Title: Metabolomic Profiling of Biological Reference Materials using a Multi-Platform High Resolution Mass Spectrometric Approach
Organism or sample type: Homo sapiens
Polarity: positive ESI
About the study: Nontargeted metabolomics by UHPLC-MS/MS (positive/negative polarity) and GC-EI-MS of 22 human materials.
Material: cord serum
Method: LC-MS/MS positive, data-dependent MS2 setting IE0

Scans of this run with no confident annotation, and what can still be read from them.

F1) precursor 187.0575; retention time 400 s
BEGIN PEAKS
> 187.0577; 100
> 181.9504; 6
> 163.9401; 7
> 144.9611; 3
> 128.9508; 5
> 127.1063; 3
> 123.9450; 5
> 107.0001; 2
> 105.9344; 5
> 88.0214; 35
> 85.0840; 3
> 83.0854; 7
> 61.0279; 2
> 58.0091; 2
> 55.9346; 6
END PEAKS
Best ion formula, uncertain: C6H12NaO5+. This spectrum alone may not be enough to confirm it.

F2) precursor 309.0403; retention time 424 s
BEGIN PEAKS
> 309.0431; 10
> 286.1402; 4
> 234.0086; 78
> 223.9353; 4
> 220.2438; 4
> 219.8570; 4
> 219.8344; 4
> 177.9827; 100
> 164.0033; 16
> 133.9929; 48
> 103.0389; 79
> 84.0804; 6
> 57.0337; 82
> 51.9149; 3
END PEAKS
Precursor loses C2H5NO2 to 234.0086. Small ions: 103.0389 C4H7O3+, 84.0804 C5H10N+, 57.0337 C3H5O+.

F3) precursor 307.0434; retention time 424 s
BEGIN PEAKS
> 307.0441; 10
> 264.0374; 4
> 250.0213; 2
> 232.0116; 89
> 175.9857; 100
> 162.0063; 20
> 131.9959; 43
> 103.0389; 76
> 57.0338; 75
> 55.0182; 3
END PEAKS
Precursor loses C2H5NO2 to 232.0116. Small ions: 103.0389 C4H7O3+, 57.0338 C3H5O+. Ranked ion formulas (unconfirmed): C8H12N4O7P+, score 0.67. Top candidate: [M+H]+ of C8H11N4O7P.
